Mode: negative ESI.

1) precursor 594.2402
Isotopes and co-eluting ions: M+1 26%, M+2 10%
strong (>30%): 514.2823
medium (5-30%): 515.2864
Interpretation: C26H44NO10S2-; most likely C26H45NO10S2 as [M-H]-. No structure assigned. Class: Steroids and steroid derivatives. (p = 0.89). It comes off at 4.3 min. Collision energy 30.
Possible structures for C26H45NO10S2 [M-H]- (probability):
  CC(CCC(=O)NCCS(=O)(=O)O)C1CCC2C3C(OS(=O)(=O)O)CC4CC(O)CCC4(C)C3CC(O)C12C, p=0.12
  CC(CCC(=O)NCCS(=O)(=O)O)C1CCC2C3C(OS(=O)(=O)O)C(O)C4CC(O)CCC4(C)C3CCC12C, p=0.10
  3-Sulfocholyltaurine, CC(CCC(=O)NCCS(=O)(=O)O)C1CCC2C3C(O)CC4CC(OS(=O)(=O)O)CCC4(C)C3CC(O)C12C, p=0.10
  not listed, p=0.68
Peaks:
  514.2823 = C26H44NO7S- (loss of SO3)

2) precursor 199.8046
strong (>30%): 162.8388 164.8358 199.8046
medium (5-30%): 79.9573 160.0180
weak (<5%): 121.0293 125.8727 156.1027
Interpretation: Likely inorganic or metal-containing ion. (p = 0.80). It comes off at 4.2 min. Collision energy 30.

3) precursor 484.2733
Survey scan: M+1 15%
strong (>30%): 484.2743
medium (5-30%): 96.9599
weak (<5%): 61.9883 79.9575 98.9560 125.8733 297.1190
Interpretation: Candidate ion formulas, none certain: C25H42NO6S-, score 0.34. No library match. It comes off at 4.3 min. Collision energy 30.

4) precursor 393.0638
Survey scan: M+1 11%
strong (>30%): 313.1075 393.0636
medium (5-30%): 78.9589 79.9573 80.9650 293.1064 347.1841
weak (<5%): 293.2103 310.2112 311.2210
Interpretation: Tentative composition C18H17O8S-. May be an in-source fragment. (p = 0.87). It comes off at 4.2 min. Collision energy 30.
Peaks:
  80.9650 = HO3S-
  313.1075 = C18H17O5- (loss of SO3)
  393.0636 = precursor

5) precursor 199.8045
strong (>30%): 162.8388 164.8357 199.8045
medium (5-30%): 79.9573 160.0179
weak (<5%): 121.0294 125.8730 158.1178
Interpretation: Likely inorganic or metal-containing ion. (p = 0.80). It comes off at 4.3 min. Collision energy 30.

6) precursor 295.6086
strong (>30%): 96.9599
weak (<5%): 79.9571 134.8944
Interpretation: Likely inorganic or metal-containing ion. (p = 0.80). It comes off at 4.3 min. Collision energy 30.

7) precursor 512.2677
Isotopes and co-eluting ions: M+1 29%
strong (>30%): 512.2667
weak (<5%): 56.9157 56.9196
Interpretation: Tentative composition C26H42NO7S-. This ion alone may not settle the call. It comes off at 4.2 min. Collision energy 30.

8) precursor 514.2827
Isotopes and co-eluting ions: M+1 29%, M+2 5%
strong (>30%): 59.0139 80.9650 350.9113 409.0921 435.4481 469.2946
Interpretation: Tentative composition C26H44NO7S-. May be an in-source fragment. Some main peaks are unassigned, so the spectrum may be mixed. It comes off at 4.3 min. Collision energy 30.

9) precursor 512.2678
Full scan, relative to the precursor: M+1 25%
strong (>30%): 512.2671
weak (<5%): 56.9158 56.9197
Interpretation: Tentative composition C26H42NO7S-. This ion alone may not settle the call. It comes off at 4.3 min. Collision energy 30.

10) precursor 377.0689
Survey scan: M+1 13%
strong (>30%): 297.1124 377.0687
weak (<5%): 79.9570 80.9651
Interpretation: C18H17O7S-; most likely C18H18O7S as [M-H]-. No structure assigned. (p = 0.89). It comes off at 4.3 min. Collision energy 30.
Peaks:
  297.1124 = C18H17O4- (loss of SO3)
  377.0687 = precursor

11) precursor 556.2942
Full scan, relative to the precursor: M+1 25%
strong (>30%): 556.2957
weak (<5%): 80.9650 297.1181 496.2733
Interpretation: Tentative composition C28H46NO8S-. This scan alone may not settle the call. (p = 0.71). It comes off at 4.3 min. Collision energy 30.
Peaks:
  80.9650 = HO3S-
  297.1181 = C18H19NOS-•
  496.2733 = C26H42NO6S- (loss of C2H4O2)
  556.2957 = precursor

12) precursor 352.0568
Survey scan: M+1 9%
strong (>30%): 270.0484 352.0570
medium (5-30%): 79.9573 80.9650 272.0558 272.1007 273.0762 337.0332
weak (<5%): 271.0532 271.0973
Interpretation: The ion is C16H15O7S-. What was isolated is the M+1 isotope of that ion. It comes off at 4.2 min. Collision energy 30.

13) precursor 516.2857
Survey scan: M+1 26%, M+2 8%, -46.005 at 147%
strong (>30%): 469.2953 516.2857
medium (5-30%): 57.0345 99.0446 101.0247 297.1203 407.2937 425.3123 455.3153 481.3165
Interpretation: No confident formula. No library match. It comes off at 4.2 min. Collision energy 30.

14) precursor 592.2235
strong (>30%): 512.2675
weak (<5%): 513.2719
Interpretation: C26H42NO10S2-; most likely C26H43NO10S2 as [M-H]-. No structure assigned. Class: Steroids and steroid derivatives. (p = 0.71). It comes off at 4.3 min. Collision energy 30.
Possible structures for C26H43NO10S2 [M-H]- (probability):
  Taurocholenate sulfate, CC(C=CC(=O)NCCS(=O)(=O)O)C1CCC2C3C(O)CC4CC(OS(=O)(=O)O)CCC4(C)C3CC(O)C12C, p=0.19
  not listed, p=0.81
Peaks:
  512.2675 = C26H42NO7S- (loss of SO3)

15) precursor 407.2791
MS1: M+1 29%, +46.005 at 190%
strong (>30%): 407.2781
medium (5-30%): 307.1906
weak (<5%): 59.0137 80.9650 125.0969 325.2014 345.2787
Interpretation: Tentative composition C24H39O5-. May be an in-source fragment. (p = 0.66). It comes off at 4.3 min. Collision energy 30.
Peaks:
  59.0137 = C2H3O2-
  125.0969 = C8H13O-
  307.1906 = C18H27O4- (loss of C6H12O)
  325.2014 = C18H29O5- (loss of C6H10)
  345.2787 = C23H37O2- (loss of CH2O3)
  407.2781 = precursor

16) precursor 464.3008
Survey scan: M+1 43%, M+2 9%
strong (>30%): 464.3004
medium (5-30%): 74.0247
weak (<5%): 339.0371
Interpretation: C26H42NO6-; most likely C26H43NO6 as [M-H]-. No structure assigned. Class: Steroids and steroid derivatives. This scan alone may not settle the call. (p = 0.81). It comes off at 4.2 min. Collision energy 30.
Possible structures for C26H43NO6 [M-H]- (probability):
  CC(CCC(=O)NCC(=O)O)C1CCC2C3CC(O)C4CC(O)CCC4(C)C3CC(O)C12C, p=0.21
  CC(CCC(=O)NCC(=O)O)C1CCC2C3CC(O)C4C(O)CCCC4(C)C3CC(O)C12C, p=0.07
  CC(CCC(=O)NCC(=O)O)C1CCC2C3C(O)CC4CC(O)CCC4(C)C3CC(C)C12O, p=0.06
  glycohyocholic acid, CC(CCC(=O)NCC(=O)O)C1CCC2C3C(O)C(O)C4CC(O)CCC4(C)C3CCC12C, p=0.05
  CC(CCC(=O)NCC(=O)O)C1CCC2C3(O)CCC4CC(O)CCC4(C)C3CC(O)C12C, p=0.03
  not listed, p=0.58
Peaks:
  74.0247 = C2H4NO2-
  464.3004 = precursor

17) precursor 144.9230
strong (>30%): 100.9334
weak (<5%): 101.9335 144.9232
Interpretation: Likely inorganic or metal-containing ion. This scan alone may not settle the call. (p = 0.78). It comes off at 4.3 min. Collision energy 30.

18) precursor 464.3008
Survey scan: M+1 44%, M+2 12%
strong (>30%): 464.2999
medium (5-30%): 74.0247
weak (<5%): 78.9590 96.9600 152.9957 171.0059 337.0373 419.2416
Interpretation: C26H42NO6-; most likely C26H43NO6 as [M-H]-. No structure assigned. Class: Steroids and steroid derivatives. This scan alone may not settle the call. (p = 0.81). It comes off at 4.3 min. Collision energy 30.
Possible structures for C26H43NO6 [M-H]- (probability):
  CC(CCC(=O)NCC(=O)O)C1CCC2C3CC(O)C4CC(O)CCC4(C)C3CC(O)C12C, p=0.21
  CC(CCC(=O)NCC(=O)O)C1CCC2C3CC(O)C4C(O)CCCC4(C)C3CC(O)C12C, p=0.07
  CC(CCC(=O)NCC(=O)O)C1CCC2C3C(O)CC4CC(O)CCC4(C)C3CC(C)C12O, p=0.06
  glycohyocholic acid, CC(CCC(=O)NCC(=O)O)C1CCC2C3C(O)C(O)C4CC(O)CCC4(C)C3CCC12C, p=0.05
  CC(CCC(=O)NCC(=O)O)C1CCC2C3(O)CCC4CC(O)CCC4(C)C3CC(O)C12C, p=0.03
  not listed, p=0.58
Peaks:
  74.0247 = C2H4NO2-
  464.2999 = precursor

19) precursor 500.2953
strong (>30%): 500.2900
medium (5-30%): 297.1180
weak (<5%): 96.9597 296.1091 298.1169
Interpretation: Tentative composition C26H44NO6S-. What was isolated is the M+2 isotope of that ion. The spectrum may be mixed. It comes off at 4.4 min. Collision energy 30.

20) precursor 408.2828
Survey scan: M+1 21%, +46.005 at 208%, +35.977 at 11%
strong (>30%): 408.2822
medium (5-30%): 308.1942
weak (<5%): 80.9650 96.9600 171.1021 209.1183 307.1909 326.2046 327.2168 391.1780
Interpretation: The ion is C24H39O5-. What was isolated is the M+1 isotope of that ion. It comes off at 4.3 min. Collision energy 30.

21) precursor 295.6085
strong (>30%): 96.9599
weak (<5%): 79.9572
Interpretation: Likely inorganic or metal-containing ion. (p = 0.80). It comes off at 4.3 min. Collision energy 30.

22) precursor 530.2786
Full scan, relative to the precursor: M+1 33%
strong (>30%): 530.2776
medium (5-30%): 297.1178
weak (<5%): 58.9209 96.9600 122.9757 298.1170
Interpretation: Tentative composition C26H44NO8S-. This scan alone may not settle the call. It comes off at 4.2 min. Collision energy 30.

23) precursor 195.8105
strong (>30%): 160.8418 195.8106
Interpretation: Likely inorganic or metal-containing ion. (p = 0.80). It comes off at 4.2 min. Collision energy 30.

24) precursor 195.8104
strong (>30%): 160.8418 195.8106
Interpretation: Likely inorganic or metal-containing ion. (p = 0.80). It comes off at 4.2 min. Collision energy 30.

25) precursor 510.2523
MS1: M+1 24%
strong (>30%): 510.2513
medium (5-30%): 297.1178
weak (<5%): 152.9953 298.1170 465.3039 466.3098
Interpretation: Tentative composition C26H40NO7S-. This ion alone may not settle the call. It comes off at 4.2 min. Collision energy 30.

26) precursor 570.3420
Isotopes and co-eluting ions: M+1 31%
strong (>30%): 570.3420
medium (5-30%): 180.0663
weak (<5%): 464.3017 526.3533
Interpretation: Likely Tyr-CA, CC(CCC(=O)NC(Cc1ccc(O)cc1)C(=O)O)C1CCC2C3C(O)CC4CC(O)CCC4(C)C3CC(O)C12C or a close isomer (C33H49NO7, [M-H]-). Class: Steroids and steroid derivatives. (p = 0.88). It comes off at 4.3 min. Collision energy 30.
Possible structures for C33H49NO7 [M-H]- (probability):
  Tyr-CA, CC(CCC(=O)NC(Cc1ccc(O)cc1)C(=O)O)C1CCC2C3C(O)CC4CC(O)CCC4(C)C3CC(O)C12C, p=0.10
  Tyr-aMCA, CC(CCC(=O)NC(Cc1ccc(O)cc1)C(=O)O)C1CCC2C3C(O)C(O)C4CC(O)CCC4(C)C3CCC12C (in silico), p=0.05
  CC(CCC(=O)NC(Cc1ccc(O)cc1)C(=O)O)C1C(O)CC2C3C(O)CC4CC(O)CCC4(C)C3CCC21C (in silico), p=0.03
  not listed, p=0.82
Peaks:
  180.0663 = C9H10NO3-
  464.3017 = C26H42NO6- (loss of C7H6O)
  526.3533 = C32H48NO5- (loss of CO2)
  570.3420 = precursor

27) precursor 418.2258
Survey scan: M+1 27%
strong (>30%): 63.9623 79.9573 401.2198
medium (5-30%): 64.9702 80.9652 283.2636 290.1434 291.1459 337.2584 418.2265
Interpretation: C20H36NO6S-; most likely C20H37NO6S as [M-H]-. No structure assigned. (p = 0.82). It comes off at 4.3 min. Collision energy 30.
Peaks:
  64.9702 = HO2S-
  80.9652 = HO3S-
  283.2636 = C18H35O2- (loss of C2HNO4S)
  290.1434 = C13H24NO4S- (loss of C7H12O2)
  418.2265 = precursor

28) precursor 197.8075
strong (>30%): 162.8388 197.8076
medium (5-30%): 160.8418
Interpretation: Likely inorganic or metal-containing ion. This scan alone may not settle the call. (p = 0.78). It comes off at 4.2 min. Collision energy 30.

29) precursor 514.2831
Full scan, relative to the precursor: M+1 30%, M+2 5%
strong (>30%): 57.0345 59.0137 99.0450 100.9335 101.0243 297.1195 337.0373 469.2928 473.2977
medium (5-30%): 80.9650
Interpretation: Tentative composition C26H44NO7S-. May be an in-source fragment. (p = 0.87). It comes off at 4.3 min. Collision energy 30.
Peaks:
  57.0345 = C3H5O-
  59.0137 = C2H3O2-
  80.9650 = HO3S-
  99.0450 = C5H7O2-
  101.0243 = C4H5O3-

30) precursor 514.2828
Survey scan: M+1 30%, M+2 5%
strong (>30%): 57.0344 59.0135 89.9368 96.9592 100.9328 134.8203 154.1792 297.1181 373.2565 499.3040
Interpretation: Tentative composition C26H44NO7S-. May be an in-source fragment. Some main peaks are unassigned, so the spectrum may be mixed. It comes off at 4.3 min. Collision energy 30.

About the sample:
Sample origin: Mus musculus
Acquired on: Thermo Orbitrap Exploris 120
Study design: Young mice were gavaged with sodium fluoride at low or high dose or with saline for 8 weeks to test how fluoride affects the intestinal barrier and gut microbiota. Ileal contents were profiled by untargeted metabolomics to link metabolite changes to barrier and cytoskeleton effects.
Extract: 80% methanol-water
Dose: 24 mg/kg
Treatment: sodium fluoride (gavage)
Time: 8 weeks
Strain: C57BL/6J
Material: ileal contents
Study: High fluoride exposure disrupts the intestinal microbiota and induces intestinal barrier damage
